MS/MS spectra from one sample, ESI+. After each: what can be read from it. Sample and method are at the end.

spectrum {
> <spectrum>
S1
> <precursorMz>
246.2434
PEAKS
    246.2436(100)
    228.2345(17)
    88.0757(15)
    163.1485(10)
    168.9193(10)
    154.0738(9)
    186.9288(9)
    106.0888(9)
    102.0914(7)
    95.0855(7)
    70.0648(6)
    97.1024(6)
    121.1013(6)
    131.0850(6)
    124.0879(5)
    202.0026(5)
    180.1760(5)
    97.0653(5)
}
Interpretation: Tentative composition C14H32NO2+. Confidence 0.84. Eluted at 3.7 min.
Peak formulas, by exact mass: m/z 70.0648 C4H8N+; m/z 88.0757 C4H10NO+; m/z 95.0855 C7H11+; m/z 97.0653 C6H9O+; m/z 97.1024 C7H13+; m/z 102.0914 C5H12NO+; m/z 121.1013 C9H13+; m/z 180.1760 C12H22N+; m/z 228.2345 C14H30NO+; m/z 246.2436 C14H32NO2+ (precursor)
Ranked candidates for C14H28O2 [M+NH4]+: Myristic acid, CCCCCCCCCCCCCC(=O)O: 0.30; Methyl tridecanoate, CCCCCCCCCCCCC(=O)OC: 0.04; none of these: 0.66

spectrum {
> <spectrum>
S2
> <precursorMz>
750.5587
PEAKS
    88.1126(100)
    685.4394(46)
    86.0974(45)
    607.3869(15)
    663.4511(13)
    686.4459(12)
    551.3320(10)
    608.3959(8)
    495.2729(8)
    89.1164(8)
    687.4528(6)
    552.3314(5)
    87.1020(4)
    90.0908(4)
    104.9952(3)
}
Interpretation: Small ions: 88.1126 C5H14N+, 86.0974 C5H12N+. Commonly read as 86.0974 (leucine or isoleucine immonium), though other structures fit. Formula: undetermined. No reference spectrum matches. Eluted at 8.2 min.

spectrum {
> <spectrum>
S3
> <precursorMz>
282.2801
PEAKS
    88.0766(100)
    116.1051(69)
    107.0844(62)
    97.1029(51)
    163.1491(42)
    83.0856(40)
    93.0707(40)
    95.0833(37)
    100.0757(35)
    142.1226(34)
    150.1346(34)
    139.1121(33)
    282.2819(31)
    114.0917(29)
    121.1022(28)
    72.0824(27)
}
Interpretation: Ion C18H36NO+, likely [M+H]+ of C18H35NO; structure open. Class: Fatty Acyls. Confidence 0.88. Eluted at 6.3 min.
Peak formulas, by exact mass: m/z 83.0856 C6H11+; m/z 88.0766 C4H10NO+; m/z 93.0707 C7H9+; m/z 100.0757 C5H10NO+; m/z 114.0917 C6H12NO+; m/z 121.1022 C9H13+; m/z 139.1121 C9H15O+; m/z 142.1226 C8H16NO+; m/z 282.2819 C18H36NO+ (precursor)

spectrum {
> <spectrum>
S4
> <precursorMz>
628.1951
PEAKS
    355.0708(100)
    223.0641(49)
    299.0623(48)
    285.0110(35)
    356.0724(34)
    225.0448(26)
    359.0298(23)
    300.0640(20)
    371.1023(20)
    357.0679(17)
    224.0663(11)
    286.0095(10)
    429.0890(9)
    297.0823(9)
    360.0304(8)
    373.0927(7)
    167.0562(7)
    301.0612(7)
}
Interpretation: Reads as siloxane background ion. Confidence 0.95. Eluted at 6.5 min.

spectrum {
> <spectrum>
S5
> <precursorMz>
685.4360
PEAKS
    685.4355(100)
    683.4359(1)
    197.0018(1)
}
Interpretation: Reads as siloxane background ion. A better scan would help confirm this. Confidence 0.91. Eluted at 7.3 min.

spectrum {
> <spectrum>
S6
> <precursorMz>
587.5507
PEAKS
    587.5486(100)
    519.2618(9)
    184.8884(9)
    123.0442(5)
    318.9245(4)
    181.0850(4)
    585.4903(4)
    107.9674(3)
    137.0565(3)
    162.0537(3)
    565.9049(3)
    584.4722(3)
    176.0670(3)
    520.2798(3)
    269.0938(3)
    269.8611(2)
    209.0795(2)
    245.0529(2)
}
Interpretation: Reads as inorganic or metal-containing ion. A better scan would help confirm this. Confidence 0.78. Eluted at 7.7 min.

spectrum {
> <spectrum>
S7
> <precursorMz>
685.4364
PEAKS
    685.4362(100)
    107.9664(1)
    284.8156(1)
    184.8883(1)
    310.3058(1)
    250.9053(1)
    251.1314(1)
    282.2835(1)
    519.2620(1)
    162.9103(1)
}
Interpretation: Reads as siloxane background ion. A better scan would help confirm this. Confidence 0.88. Eluted at 7.2 min.

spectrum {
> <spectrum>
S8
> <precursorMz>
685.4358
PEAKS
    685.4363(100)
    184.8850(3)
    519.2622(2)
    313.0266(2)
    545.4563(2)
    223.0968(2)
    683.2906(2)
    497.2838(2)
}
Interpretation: Tentative composition C42H63NaO4P+. Another ion of the same compound would help confirm this. Eluted at 6.6 min.

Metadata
Mass spectrometer: impact HD
Run type: blank
Project: Human Gut Bacteria Pilot Biotransformation 48h
